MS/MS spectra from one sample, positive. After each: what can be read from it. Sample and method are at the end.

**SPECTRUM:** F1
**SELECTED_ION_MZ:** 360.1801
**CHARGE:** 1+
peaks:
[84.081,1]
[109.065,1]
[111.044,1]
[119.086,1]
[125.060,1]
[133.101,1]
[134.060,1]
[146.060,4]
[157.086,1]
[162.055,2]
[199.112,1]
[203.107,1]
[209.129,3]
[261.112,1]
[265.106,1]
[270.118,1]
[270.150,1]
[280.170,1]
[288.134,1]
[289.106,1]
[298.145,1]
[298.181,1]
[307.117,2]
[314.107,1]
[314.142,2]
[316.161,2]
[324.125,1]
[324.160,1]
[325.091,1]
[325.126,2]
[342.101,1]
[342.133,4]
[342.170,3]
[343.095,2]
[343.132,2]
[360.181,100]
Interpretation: Best ion formula, uncertain: C20H26NO5+. Elutes at 2.7 min.
Annotated peaks: m/z 360.181 C20H26NO5+ (precursor); m/z 342.170 C20H24NO4+ (loss of H2O); m/z 324.160 C20H22NO3+ (loss of 2 H2O); m/z 298.181 C19H24NO2+ (loss of CH2O3); m/z 298.145 C18H20NO3+ (loss of C2H6O2); m/z 280.170 C19H22NO+ (loss of CH4O4); m/z 270.150 C17H20NO2+ (loss of C3H6O3); m/z 261.112 C15H17O4+ (loss of C5H9NO); m/z 203.107 C13H15O2+ (loss of C7H11NO3); m/z 199.112 C14H15O+ (loss of C6H11NO4); m/z 162.055 C9H8NO2+ (loss of C11H18O3); m/z 157.086 C8H13O3+; m/z 146.060 C9H8NO+; m/z 134.060 C8H8NO+; m/z 133.101 C10H13+; m/z 125.060 C7H9O2+; m/z 119.086 C9H11+; m/z 111.044 C6H7O2+; m/z 109.065 C7H9O+; m/z 84.081 C5H10N+

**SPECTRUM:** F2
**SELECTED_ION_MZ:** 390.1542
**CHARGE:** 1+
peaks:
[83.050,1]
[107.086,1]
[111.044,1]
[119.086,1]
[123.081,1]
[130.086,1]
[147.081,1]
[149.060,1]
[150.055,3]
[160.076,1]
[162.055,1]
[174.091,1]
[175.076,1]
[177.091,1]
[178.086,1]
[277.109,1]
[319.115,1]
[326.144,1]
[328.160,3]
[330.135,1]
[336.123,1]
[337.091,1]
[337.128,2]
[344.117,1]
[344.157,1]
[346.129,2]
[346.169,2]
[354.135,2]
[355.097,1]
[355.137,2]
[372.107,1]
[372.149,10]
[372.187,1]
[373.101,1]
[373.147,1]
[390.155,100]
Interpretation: Best ion formula, uncertain: C20H24NO7+. Elutes at 2.8 min.

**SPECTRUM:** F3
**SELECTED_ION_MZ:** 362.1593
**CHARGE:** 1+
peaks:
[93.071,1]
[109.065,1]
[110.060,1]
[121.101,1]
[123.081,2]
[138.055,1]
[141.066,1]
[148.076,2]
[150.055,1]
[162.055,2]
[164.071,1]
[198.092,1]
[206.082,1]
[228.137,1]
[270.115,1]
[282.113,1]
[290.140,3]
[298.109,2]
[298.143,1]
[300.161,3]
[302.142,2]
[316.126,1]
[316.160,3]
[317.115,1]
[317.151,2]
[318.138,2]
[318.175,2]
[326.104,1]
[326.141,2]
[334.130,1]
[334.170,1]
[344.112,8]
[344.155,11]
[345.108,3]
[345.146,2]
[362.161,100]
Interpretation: Best ion formula, uncertain: C19H24NO6+. Elutes at 2.9 min.

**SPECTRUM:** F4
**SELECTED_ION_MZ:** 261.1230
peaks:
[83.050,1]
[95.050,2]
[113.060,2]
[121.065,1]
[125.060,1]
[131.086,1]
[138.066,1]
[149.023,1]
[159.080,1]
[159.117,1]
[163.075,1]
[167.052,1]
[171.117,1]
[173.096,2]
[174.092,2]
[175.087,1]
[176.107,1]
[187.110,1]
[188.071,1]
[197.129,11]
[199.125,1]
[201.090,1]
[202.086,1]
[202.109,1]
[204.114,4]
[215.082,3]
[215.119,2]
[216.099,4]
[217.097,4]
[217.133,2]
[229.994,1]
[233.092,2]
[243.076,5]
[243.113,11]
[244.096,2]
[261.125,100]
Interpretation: Composition C14H17N2O3+; not identified further. Elutes at 2.9 min.
Annotated peaks: m/z 261.125 C14H17N2O3+ (precursor); m/z 243.113 C14H15N2O2+ (loss of H2O); m/z 233.092 C12H13N2O3+ (loss of C2H4); m/z 217.097 C12H13N2O2+ (loss of C2H4O); m/z 215.119 C13H15N2O+ (loss of CH2O2); m/z 215.082 C12H11N2O2+ (loss of C2H6O); m/z 204.114 C13H16O2+•; m/z 202.086 C12H12NO2+ (loss of C2H5NO); m/z 188.071 C11H10NO2+ (loss of C3H7NO); m/z 176.107 C11H14NO+ (loss of C3H3NO2); m/z 175.087 C10H11N2O+ (loss of C4H6O2); m/z 174.092 C11H12NO+ (loss of C3H5NO2); m/z 173.096 C12H13O+ (loss of C2H4N2O2); m/z 171.117 C13H15+ (loss of CH2N2O3); m/z 163.075 C10H11O2+ (loss of C4H6N2O); m/z 159.117 C12H15+ (loss of C2H2N2O3); m/z 159.080 C11H11O+ (loss of C3H6N2O2); m/z 149.023 C8H5O3+ (loss of C6H12N2); m/z 131.086 C10H11+ (loss of C4H6N2O3); m/z 125.060 C7H9O2+ (loss of C7H8N2O); m/z 121.065 C8H9O+ (loss of C6H8N2O2); m/z 113.060 C6H9O2+ (loss of C8H8N2O); m/z 95.050 C6H7O+ (loss of C8H10N2O2); m/z 83.050 C5H7O+ (loss of C9H10N2O2)
Candidates for C14H16N2O3 [M+H]+, with the chance of each: N-acetyl-N-[2-(5-hydroxy-1H-indol-3-yl)ethyl]acetamide, CC(=O)N(CCc1c[nH]c2ccc(O)cc12)C(C)=O (0.06); COc1ccc2[nH]cc(CCNC(=O)C(C)=O)c2c1 (in silico) (0.04); none of these (0.90)

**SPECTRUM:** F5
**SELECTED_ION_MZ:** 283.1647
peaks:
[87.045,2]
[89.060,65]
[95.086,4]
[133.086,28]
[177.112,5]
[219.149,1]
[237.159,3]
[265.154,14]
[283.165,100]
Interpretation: Likely formula C14H22N2O4 ([M+H]+, ion C14H23N2O4+). A better scan would help confirm this. Elutes at 3.0 min.
Annotated peaks: m/z 283.165 C14H23N2O4+ (precursor); m/z 265.154 C14H21N2O3+ (loss of H2O); m/z 237.159 C13H21N2O2+ (loss of CH2O2); m/z 95.086 C7H11+ (loss of C7H12N2O4)

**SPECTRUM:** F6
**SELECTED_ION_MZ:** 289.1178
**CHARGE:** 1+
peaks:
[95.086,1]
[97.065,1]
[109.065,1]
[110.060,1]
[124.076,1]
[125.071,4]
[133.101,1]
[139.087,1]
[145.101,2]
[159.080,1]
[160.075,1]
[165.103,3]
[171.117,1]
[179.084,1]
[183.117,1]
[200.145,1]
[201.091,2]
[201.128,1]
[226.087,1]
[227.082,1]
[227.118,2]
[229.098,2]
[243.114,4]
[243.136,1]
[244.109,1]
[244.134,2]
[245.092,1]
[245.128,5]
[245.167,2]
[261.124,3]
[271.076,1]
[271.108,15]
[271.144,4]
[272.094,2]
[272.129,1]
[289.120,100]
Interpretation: [M+H]+ of C15H16N2O4; best candidate, uncertain: Apaziquone, Cn1c(C=CCO)c(CO)c2c1C(=O)C=C(N1CC1)C2=O. Elutes at 3.0 min.
Annotated peaks: m/z 289.120 C15H17N2O4+ (precursor); m/z 271.108 C15H15N2O3+ (loss of H2O); m/z 261.124 C14H17N2O3+ (loss of CO); m/z 245.092 C13H13N2O3+ (loss of C2H4O); m/z 229.098 C13H13N2O2+ (loss of C2H4O2); m/z 227.118 C14H15N2O+ (loss of CH2O3); m/z 227.082 C13H11N2O2+ (loss of C2H6O2); m/z 226.087 C14H12NO2+ (loss of CH5NO2); m/z 201.128 C14H17O+ (loss of CN2O3); m/z 201.091 C13H13O2+ (loss of C2H4N2O2); m/z 183.117 C14H15+ (loss of CH2N2O4); m/z 171.117 C13H15+ (loss of C2H2N2O4); m/z 165.103 C9H13N2O+ (loss of C6H4O3); m/z 160.075 C10H10NO+ (loss of C5H7NO3); m/z 159.080 C11H11O+ (loss of C4H6N2O3); m/z 145.101 C11H13+ (loss of C4H4N2O4); m/z 139.087 C7H11N2O+ (loss of C8H6O3); m/z 133.101 C10H13+ (loss of C5H4N2O4); m/z 125.071 C6H9N2O+ (loss of C9H8O3); m/z 124.076 C7H10NO+ (loss of C8H7NO3); m/z 110.060 C6H8NO+ (loss of C9H9NO3); m/z 109.065 C7H9O+ (loss of C8H8N2O3); m/z 97.065 C6H9O+ (loss of C9H8N2O3); m/z 95.086 C7H11+ (loss of C8H6N2O4)
Candidates for C15H16N2O4 [M+H]+, with the chance of each: Apaziquone, Cn1c(C=CCO)c(CO)c2c1C(=O)C=C(N1CC1)C2=O (0.66); none of these (0.34)

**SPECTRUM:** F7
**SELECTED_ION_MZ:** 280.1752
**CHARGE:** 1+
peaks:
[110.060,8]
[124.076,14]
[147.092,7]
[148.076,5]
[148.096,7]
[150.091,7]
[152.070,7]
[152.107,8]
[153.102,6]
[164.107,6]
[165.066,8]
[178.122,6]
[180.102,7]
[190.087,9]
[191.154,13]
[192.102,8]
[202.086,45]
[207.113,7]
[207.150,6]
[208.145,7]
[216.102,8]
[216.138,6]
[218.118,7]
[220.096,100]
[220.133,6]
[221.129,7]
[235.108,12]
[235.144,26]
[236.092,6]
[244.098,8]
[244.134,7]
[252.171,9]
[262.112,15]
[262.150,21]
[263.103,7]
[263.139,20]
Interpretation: Best ion formula, uncertain: C12H26NO6+. This spectrum alone may not be enough to confirm it. Elutes at 3.4 min.

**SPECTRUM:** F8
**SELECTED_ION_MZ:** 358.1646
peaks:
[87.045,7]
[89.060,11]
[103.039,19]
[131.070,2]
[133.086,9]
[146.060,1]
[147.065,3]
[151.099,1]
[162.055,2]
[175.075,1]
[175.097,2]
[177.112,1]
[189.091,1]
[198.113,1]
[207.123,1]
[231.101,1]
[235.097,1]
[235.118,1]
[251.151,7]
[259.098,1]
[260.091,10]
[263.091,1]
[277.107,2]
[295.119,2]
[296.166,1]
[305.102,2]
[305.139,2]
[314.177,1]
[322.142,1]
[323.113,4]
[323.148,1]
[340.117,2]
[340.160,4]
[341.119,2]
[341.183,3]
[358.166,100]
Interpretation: Ranked ion formulas (unconfirmed): C20H24NO5+ (65% of fragment height). The first would be C20H23NO5 as [M+H]+. If C20H24NO5+: assigned ions: 305.139 C17H21O5+, 296.166 C19H22NO2+, 277.107 C15H17O5+, 260.091 C14H14NO4+, 259.098 C15H15O4+, 235.097 C13H15O4+, 231.101 C14H15O3+, 198.113 C10H16NO3+, 189.091 C12H13O2+, 175.097 C8H15O4+, 175.075 C11H11O2+, 162.055 C9H8NO2+, 147.065 C6H11O4+, 146.060 C9H8NO+, 131.070 C6H11O3+, 103.039 C4H7O3+, 87.045 C4H7O2+. Elutes at 3.5 min.

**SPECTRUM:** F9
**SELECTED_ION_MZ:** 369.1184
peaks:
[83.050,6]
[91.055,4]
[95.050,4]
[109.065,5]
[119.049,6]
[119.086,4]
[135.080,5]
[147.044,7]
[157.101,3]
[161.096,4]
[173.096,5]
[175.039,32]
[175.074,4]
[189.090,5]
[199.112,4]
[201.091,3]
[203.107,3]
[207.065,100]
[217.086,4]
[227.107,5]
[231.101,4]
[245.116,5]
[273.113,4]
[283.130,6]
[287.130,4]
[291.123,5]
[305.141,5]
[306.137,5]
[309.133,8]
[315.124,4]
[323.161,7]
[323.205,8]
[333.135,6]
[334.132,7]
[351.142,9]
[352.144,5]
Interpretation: Likely formula C17H20O9 ([M+H]+, ion C17H21O9+). Elutes at 3.5 min.
Annotated peaks: m/z 291.123 C16H19O5+ (loss of CH2O4); m/z 227.107 C15H15O2+ (loss of C2H6O7); m/z 207.065 C11H11O4+ (loss of C6H10O5); m/z 189.090 C12H13O2+ (loss of C5H8O7); m/z 175.039 C10H7O3+ (loss of C7H14O6); m/z 173.096 C12H13O+ (loss of C5H8O8); m/z 161.096 C11H13O+; m/z 147.044 C9H7O2+; m/z 135.080 C9H11O+; m/z 119.049 C8H7O+; m/z 109.065 C7H9O+; m/z 95.050 C6H7O+; m/z 83.050 C5H7O+

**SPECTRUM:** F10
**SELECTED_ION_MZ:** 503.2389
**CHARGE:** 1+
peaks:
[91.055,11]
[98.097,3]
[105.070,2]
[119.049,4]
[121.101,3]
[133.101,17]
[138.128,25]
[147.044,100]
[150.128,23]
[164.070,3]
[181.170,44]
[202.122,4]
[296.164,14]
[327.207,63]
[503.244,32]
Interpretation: Ranked ion formulas (unconfirmed): C26H35N2O8+ (93% of fragment height). Fragments with one fitting formula: 150.128 C10H16N+, 138.128 C9H16N+, 133.101 C10H13+, 91.055 C7H7+. Elutes at 3.5 min.

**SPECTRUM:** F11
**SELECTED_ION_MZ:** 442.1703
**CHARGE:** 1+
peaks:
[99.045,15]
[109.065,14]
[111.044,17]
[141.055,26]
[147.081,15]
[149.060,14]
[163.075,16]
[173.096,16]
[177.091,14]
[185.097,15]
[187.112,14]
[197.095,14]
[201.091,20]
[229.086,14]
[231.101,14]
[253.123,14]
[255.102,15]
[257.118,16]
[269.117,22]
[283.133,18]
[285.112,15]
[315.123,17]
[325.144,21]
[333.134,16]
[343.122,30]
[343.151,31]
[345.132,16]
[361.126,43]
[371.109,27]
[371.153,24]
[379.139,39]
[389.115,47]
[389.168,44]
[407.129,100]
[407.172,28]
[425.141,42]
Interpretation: Best ion formula, uncertain: C20H28NO10+. Elutes at 3.6 min.
Annotated peaks: m/z 389.168 C17H27NO9+•; m/z 379.139 C19H23O8+ (loss of CH5NO2); m/z 333.134 C18H21O6+ (loss of C2H7NO4); m/z 315.123 C18H19O5+ (loss of C2H9NO5); m/z 285.112 C17H17O4+ (loss of C3H11NO6); m/z 283.133 C18H19O3+ (loss of C2H9NO7); m/z 269.117 C17H17O3+ (loss of C3H11NO7); m/z 257.118 C16H17O3+ (loss of C4H11NO7); m/z 253.123 C17H17O2+ (loss of C3H11NO8); m/z 231.101 C14H15O3+; m/z 229.086 C14H13O3+; m/z 201.091 C13H13O2+; m/z 187.112 C13H15O+; m/z 185.097 C13H13O+; m/z 177.091 C11H13O2+; m/z 173.096 C12H13O+; m/z 163.075 C10H11O2+; m/z 149.060 C9H9O2+; m/z 147.081 C10H11O+; m/z 141.055 C7H9O3+; m/z 111.044 C6H7O2+; m/z 109.065 C7H9O+; m/z 99.045 C5H7O2+

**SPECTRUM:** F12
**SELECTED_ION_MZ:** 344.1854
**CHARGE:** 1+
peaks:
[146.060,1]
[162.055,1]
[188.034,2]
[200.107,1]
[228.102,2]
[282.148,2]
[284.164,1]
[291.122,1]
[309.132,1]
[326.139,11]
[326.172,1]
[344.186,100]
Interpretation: Best ion formula, uncertain: C20H26NO4+. A better scan would help confirm this. Elutes at 3.7 min.

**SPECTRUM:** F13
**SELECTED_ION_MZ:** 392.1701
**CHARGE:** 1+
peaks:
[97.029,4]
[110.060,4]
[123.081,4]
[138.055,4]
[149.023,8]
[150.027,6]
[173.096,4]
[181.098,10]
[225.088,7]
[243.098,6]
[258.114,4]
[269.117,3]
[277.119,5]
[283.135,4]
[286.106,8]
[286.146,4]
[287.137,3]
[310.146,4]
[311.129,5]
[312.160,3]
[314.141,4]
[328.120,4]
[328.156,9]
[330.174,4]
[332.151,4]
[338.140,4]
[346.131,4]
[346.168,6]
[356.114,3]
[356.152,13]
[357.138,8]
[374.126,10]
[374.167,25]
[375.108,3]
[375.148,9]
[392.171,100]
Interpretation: Best ion formula, uncertain: C20H26NO7+. Elutes at 3.8 min.

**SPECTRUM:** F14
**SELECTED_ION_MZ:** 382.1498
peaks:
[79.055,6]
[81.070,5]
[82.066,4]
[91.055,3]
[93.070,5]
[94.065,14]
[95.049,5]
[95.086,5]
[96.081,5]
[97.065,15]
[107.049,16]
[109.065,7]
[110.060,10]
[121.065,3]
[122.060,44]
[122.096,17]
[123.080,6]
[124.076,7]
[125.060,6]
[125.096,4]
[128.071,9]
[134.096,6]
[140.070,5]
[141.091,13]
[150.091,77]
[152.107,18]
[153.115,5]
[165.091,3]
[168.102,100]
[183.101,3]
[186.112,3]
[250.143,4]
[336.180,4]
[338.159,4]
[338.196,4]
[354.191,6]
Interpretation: Likely formula C18H23NO8 ([M+H]+, ion C18H24NO8+). Elutes at 3.8 min.
Annotated peaks: m/z 168.102 C9H14NO2+; m/z 152.107 C9H14NO+; m/z 150.091 C9H12NO+; m/z 141.091 C8H13O2+; m/z 140.070 C7H10NO2+; m/z 134.096 C9H12N+; m/z 128.071 C6H10NO2+; m/z 125.096 C8H13O+; m/z 125.060 C7H9O2+; m/z 124.076 C7H10NO+; m/z 123.080 C8H11O+; m/z 122.096 C8H12N+; m/z 122.060 C7H8NO+; m/z 110.060 C6H8NO+; m/z 109.065 C7H9O+; m/z 107.049 C7H7O+; m/z 97.065 C6H9O+; m/z 96.081 C6H10N+; m/z 95.086 C7H11+; m/z 95.049 C6H7O+; m/z 94.065 C6H8N+; m/z 93.070 C7H9+; m/z 82.066 C5H8N+; m/z 81.070 C6H9+; m/z 79.055 C6H7+

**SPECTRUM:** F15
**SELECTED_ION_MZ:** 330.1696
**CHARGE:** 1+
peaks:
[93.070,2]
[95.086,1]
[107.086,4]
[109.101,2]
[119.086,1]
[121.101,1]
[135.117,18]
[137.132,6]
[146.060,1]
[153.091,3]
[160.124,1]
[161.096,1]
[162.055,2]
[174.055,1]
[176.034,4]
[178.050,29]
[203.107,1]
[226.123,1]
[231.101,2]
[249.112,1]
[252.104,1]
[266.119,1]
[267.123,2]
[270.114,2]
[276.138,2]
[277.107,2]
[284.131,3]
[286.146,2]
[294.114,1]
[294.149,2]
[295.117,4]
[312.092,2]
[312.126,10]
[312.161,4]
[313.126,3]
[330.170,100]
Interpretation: Likely formula C19H23NO4 ([M+H]+, ion C19H24NO4+). Elutes at 3.8 min.
Annotated peaks: m/z 330.170 C19H24NO4+ (precursor); m/z 312.161 C19H22NO3+ (loss of H2O); m/z 294.149 C19H20NO2+ (loss of 2 H2O); m/z 276.138 C19H18NO+ (loss of 3 H2O); m/z 266.119 C17H16NO2+ (loss of C2H8O2); m/z 249.112 C14H17O4+ (loss of C5H7N); m/z 231.101 C14H15O3+ (loss of C5H9NO); m/z 226.123 C15H16NO+ (loss of C4H8O3); m/z 178.050 C9H8NO3+ (loss of C10H16O); m/z 176.034 C9H6NO3+ (loss of C10H18O); m/z 174.055 C10H8NO2+ (loss of C9H16O2); m/z 162.055 C9H8NO2+ (loss of C10H16O2); m/z 161.096 C11H13O+ (loss of C8H11NO3); m/z 153.091 C9H13O2+ (loss of C10H11NO2); m/z 146.060 C9H8NO+ (loss of C10H16O3); m/z 137.132 C10H17+ (loss of C9H7NO4); m/z 135.117 C10H15+ (loss of C9H9NO4); m/z 121.101 C9H13+; m/z 119.086 C9H11+; m/z 109.101 C8H13+; m/z 107.086 C8H11+; m/z 95.086 C7H11+; m/z 93.070 C7H9+

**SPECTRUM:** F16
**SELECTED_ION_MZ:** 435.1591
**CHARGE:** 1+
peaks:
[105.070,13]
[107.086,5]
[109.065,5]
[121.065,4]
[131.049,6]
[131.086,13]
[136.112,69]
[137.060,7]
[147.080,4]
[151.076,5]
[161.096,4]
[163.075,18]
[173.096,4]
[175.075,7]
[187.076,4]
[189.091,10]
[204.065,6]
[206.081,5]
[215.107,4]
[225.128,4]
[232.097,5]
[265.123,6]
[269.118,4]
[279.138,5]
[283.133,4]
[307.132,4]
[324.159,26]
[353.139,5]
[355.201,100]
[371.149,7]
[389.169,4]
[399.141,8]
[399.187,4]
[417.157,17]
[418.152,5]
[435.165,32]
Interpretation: Fragments with one fitting formula: 136.112 C9H14N+, 131.086 C10H11+, 109.065 C7H9O+, 105.070 C8H9+. Elutes at 3.9 min.

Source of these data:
Source given for the study: environmental samples
Instrument: Q Exactive
Preparation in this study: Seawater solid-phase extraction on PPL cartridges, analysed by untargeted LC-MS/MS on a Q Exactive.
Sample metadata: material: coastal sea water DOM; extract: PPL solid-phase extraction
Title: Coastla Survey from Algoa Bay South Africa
